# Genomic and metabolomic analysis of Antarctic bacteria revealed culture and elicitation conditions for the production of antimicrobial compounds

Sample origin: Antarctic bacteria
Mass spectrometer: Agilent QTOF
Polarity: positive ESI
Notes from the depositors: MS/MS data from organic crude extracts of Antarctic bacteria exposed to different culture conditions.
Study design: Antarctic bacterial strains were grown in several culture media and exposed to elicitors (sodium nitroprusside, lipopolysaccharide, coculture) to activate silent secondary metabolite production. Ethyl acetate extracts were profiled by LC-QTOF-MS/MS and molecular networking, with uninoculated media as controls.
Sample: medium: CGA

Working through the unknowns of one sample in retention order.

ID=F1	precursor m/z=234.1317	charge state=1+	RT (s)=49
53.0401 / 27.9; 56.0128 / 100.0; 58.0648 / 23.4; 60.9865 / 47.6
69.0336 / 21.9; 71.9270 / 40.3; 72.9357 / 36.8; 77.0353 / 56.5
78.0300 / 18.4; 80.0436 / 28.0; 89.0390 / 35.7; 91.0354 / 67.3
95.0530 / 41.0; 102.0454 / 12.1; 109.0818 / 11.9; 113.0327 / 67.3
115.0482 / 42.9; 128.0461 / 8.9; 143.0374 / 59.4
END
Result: Small ions: 89.0390 C7H5+, 58.0648 C3H8N+, 56.0128 C2H2NO+.

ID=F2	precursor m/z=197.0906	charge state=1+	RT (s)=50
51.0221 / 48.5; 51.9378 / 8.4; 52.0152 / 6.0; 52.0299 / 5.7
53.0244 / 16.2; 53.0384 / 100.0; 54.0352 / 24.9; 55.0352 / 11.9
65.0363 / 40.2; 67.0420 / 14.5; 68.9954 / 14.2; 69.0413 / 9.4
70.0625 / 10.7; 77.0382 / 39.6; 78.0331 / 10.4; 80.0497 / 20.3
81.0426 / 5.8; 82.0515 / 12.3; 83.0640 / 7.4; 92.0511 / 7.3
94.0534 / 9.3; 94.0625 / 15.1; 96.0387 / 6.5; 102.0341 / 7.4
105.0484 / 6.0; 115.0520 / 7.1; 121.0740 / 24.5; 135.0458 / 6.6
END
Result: Best ion formula, uncertain: C9H13N2O3+. Confidence 0.59.
Assigned peaks: 51.0221 = C4H3+ | 53.0384 = C4H5+ | 54.0352 = C3H4N+ | 68.9954 = C3HO2+ | 77.0382 = C6H5+ | 78.0331 = C5H4N+ | 80.0497 = C5H6N+ | 102.0341 = C7H4N+ (C2H9NO3 lost) | 121.0740 = C7H9N2+ (C2H4O3 lost)

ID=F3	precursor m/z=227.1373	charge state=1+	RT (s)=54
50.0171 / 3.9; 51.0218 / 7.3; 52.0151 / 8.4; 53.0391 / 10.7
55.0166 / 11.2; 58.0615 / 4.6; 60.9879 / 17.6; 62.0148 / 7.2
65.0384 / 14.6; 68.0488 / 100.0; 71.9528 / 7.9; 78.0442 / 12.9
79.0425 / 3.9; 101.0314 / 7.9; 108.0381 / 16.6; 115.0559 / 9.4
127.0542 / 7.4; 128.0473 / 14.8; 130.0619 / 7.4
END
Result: Likely formula C11H18N2O3 ([M+H]+, ion C11H19N2O3+). A better scan would help confirm this. Confidence 0.91.
Candidates for C11H18N2O3 [M+H]+, with the chance of each: CC(C)CC1NC(=O)C2C(O)CCN2C1=O 0.09 | cyclo(L-Leu-L-4-Hyp), CC(C)CC1NC(=O)C2CC(O)CN2C1=O 0.08 | CCC(C)C1NC(=O)C2C(O)CCN2C1=O 0.06 | CCC(C)C1NC(=O)C2CC(O)CN2C1=O 0.03 | not listed 0.74
Assigned peaks: 51.0218 = C4H3+ | 53.0391 = C4H5+ | 55.0166 = C3H3O+ | 65.0384 = C5H5+ | 68.0488 = C4H6N+ | 127.0542 = C10H7+
